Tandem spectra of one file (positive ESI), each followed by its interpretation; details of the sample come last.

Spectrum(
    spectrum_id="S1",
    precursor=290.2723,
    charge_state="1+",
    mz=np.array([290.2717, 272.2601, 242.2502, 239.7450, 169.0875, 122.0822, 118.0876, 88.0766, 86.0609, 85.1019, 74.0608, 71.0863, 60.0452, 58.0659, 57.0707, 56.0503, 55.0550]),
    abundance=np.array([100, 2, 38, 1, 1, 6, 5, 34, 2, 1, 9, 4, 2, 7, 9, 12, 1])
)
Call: Low-mass fragments fit 74.0608 C3H8NO+, 71.0863 C5H11+, 58.0659 C3H8N+, 57.0707 C4H9+, 56.0503 C3H6N+. RT 6.1 min.

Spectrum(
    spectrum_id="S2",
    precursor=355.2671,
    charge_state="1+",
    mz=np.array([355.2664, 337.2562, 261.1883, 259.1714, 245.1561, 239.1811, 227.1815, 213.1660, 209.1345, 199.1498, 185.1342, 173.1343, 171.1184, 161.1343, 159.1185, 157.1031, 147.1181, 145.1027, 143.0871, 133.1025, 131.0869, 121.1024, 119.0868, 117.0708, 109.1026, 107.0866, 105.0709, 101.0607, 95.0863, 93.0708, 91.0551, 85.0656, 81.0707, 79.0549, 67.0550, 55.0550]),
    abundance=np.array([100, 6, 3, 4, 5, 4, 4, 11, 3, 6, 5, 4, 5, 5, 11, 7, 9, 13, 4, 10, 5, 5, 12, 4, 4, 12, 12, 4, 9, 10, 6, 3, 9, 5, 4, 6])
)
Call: Losses from the precursor: H2O to 337.2562. Low-mass fragments fit 79.0549 C6H7+, 55.0550 C4H7+. RT 6.2 min.

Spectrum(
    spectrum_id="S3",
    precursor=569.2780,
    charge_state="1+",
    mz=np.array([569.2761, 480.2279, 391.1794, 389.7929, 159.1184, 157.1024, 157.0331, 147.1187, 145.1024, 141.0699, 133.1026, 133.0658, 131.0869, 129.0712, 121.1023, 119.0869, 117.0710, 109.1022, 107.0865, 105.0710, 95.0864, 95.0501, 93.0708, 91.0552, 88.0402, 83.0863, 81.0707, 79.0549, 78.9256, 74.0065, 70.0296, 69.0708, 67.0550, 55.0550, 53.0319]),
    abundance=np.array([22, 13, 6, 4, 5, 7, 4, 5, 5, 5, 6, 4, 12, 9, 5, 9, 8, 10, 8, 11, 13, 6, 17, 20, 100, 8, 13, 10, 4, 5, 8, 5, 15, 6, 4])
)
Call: Low-mass fragments fit 83.0863 C6H11+, 79.0549 C6H7+. RT 6.1 min.

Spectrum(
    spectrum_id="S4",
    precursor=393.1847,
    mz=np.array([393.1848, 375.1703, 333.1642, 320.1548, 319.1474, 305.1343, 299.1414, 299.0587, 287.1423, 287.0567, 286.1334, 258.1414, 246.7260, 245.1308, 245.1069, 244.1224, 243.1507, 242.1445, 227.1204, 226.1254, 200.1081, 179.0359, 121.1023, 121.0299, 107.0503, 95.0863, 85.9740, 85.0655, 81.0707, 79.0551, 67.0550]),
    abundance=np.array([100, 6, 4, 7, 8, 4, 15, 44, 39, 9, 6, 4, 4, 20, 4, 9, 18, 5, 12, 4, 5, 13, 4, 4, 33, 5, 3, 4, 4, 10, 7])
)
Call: Low-mass fragments fit 85.0655 C5H9O+, 67.0550 C5H7+. RT 6.1 min.

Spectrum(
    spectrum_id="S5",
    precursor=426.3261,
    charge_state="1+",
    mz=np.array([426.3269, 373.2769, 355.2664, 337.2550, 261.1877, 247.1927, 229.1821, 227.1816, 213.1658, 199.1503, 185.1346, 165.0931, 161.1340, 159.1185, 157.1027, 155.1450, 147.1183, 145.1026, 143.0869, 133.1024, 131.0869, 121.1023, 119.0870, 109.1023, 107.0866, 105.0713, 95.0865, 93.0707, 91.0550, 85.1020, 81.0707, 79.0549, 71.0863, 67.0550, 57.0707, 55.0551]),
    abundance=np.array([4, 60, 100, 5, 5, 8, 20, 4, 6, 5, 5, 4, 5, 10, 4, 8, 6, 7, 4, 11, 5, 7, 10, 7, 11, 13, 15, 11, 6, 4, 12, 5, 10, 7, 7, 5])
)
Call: Low-mass fragments fit 91.0550 C7H7+, 71.0863 C5H11+. RT 6.1 min.

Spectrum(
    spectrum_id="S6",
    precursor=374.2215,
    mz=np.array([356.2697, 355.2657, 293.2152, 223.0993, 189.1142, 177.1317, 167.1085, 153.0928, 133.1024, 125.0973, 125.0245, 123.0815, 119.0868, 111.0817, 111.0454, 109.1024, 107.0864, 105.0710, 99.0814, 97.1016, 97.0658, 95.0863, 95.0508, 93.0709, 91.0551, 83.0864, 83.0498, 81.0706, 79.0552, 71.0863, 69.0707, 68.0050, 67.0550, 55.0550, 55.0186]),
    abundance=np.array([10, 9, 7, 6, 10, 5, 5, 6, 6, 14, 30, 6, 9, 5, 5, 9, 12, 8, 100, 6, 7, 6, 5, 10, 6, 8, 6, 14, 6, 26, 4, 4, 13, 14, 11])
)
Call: Low-mass fragments fit 97.1016 C7H13+, 83.0498 C5H7O+, 81.0706 C6H9+, 71.0863 C5H11+, 67.0550 C5H7+, 55.0186 C3H3O+. RT 6.0 min.

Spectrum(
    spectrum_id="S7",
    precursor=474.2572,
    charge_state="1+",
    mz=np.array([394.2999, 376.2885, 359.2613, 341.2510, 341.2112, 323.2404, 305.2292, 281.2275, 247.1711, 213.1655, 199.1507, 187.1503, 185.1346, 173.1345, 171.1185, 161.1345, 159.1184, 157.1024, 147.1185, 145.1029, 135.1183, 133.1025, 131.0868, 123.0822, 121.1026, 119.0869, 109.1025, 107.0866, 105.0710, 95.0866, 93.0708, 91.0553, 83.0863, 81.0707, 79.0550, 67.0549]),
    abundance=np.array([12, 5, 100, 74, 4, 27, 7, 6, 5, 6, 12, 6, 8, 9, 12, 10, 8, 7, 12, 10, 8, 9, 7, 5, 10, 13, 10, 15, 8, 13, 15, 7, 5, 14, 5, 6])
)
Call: Losses from the precursor: SO3 to 394.2999. Low-mass fragments fit 79.0550 C6H7+, 67.0549 C5H7+. RT 6.1 min.

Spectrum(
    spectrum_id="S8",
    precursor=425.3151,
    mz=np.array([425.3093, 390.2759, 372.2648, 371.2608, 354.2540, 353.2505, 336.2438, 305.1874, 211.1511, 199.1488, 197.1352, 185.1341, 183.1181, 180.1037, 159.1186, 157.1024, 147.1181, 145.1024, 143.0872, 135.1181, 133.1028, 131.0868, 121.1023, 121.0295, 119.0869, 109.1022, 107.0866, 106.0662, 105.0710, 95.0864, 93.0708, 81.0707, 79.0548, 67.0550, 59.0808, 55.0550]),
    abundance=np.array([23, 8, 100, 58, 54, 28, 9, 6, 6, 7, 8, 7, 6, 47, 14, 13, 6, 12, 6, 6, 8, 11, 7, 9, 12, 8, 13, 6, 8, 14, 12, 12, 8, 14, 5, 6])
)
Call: Low-mass fragments fit 81.0707 C6H9+, 79.0548 C6H7+. RT 6.1 min.

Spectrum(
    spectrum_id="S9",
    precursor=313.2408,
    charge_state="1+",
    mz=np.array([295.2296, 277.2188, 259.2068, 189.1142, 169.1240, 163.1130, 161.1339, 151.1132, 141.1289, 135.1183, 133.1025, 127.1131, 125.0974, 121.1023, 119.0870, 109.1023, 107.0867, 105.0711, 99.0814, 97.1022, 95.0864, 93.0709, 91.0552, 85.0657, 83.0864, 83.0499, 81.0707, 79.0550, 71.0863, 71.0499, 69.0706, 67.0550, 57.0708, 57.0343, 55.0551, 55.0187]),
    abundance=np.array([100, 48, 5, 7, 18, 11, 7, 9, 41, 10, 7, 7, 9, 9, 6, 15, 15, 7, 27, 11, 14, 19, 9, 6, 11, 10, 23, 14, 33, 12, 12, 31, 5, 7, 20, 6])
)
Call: Losses from the precursor: H2O to 295.2296, 2 H2O to 277.2188. Low-mass fragments fit 83.0499 C5H7O+, 79.0550 C6H7+, 71.0499 C4H7O+, 69.0706 C5H9+, 67.0550 C5H7+. RT 6.1 min.

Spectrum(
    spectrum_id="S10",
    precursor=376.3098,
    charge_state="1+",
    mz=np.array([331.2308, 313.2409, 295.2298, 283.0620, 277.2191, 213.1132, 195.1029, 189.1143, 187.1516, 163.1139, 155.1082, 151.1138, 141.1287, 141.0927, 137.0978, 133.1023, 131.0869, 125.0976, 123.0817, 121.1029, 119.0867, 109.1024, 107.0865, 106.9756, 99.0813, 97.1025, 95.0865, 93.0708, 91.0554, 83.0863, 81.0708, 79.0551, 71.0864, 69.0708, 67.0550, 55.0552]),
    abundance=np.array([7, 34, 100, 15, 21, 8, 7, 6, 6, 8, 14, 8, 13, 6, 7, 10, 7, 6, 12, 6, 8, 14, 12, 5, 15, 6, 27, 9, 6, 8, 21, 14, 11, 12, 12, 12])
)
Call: Low-mass fragments fit 83.0863 C6H11+, 67.0550 C5H7+. RT 6.1 min.

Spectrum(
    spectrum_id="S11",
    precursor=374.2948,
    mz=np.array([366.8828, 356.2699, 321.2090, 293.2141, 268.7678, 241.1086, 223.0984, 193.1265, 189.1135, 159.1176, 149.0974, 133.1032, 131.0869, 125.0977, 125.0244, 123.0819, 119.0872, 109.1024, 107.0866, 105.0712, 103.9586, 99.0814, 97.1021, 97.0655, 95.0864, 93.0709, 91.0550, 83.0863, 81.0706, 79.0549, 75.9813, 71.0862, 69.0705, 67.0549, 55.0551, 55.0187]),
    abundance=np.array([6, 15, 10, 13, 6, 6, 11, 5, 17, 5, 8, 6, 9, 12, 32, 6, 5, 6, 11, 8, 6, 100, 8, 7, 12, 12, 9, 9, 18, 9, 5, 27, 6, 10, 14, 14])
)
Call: Low-mass fragments fit 97.0655 C6H9O+, 91.0550 C7H7+, 81.0706 C6H9+, 79.0549 C6H7+, 71.0862 C5H11+, 69.0705 C5H9+, 67.0549 C5H7+. RT 6.0 min.

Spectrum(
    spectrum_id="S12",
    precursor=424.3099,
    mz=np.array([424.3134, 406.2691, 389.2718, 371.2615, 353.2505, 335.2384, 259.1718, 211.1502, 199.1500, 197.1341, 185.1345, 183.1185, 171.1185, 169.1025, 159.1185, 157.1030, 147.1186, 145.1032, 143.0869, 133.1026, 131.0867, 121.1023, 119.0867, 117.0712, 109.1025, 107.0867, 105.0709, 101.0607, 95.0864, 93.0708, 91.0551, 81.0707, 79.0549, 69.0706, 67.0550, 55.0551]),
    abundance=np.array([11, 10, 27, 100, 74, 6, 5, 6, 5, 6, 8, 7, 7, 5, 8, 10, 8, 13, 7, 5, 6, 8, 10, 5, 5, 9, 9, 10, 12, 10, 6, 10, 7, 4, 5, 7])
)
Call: Losses from the precursor: H2O + NH3 to 389.2718. Low-mass fragments fit 79.0549 C6H7+. RT 6.0 min.

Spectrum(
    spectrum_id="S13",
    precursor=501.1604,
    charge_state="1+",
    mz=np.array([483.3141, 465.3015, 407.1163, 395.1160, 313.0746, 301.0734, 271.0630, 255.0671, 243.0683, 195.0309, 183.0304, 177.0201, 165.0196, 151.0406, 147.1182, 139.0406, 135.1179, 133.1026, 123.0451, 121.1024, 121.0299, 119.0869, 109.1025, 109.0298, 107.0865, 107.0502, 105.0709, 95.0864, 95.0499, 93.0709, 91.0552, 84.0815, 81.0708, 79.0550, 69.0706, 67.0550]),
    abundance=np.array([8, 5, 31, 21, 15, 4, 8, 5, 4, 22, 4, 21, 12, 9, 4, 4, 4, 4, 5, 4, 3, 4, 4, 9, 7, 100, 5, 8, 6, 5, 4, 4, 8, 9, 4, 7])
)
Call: Low-mass fragments fit 95.0499 C6H7O+, 79.0550 C6H7+, 67.0550 C5H7+. RT 6.1 min.

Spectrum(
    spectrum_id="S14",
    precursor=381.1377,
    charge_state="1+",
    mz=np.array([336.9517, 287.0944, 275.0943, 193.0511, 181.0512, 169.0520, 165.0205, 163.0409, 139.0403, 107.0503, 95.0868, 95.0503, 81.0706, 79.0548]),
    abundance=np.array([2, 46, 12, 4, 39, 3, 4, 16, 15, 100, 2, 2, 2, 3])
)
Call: Candidate ion formulas, none certain: C20H21N4O2S+ 0.32. RT 6.2 min.

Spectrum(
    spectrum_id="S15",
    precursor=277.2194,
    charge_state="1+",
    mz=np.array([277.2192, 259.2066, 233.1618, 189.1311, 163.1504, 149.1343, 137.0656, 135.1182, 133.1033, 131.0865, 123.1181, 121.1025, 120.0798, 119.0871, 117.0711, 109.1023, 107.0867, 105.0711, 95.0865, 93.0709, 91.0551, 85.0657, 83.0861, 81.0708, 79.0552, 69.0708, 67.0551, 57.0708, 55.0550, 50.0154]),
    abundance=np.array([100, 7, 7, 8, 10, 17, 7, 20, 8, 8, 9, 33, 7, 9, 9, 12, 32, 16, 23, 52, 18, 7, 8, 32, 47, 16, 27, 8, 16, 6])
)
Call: Low-mass fragments fit 55.0550 C4H7+. RT 6.1 min.

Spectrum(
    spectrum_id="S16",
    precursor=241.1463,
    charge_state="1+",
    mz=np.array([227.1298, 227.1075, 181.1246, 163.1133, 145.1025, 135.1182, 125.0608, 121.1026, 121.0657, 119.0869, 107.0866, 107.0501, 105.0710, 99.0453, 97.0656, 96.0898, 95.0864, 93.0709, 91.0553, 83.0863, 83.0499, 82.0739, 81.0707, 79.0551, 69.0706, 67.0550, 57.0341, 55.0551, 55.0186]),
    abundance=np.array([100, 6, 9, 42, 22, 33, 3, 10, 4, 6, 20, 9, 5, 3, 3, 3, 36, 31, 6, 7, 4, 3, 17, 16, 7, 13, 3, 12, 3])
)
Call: Low-mass fragments fit 83.0863 C6H11+, 81.0707 C6H9+, 69.0706 C5H9+, 67.0550 C5H7+. RT 6.1 min.

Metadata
Organism: Mus musculus
Acquired on: Q Exactive
Data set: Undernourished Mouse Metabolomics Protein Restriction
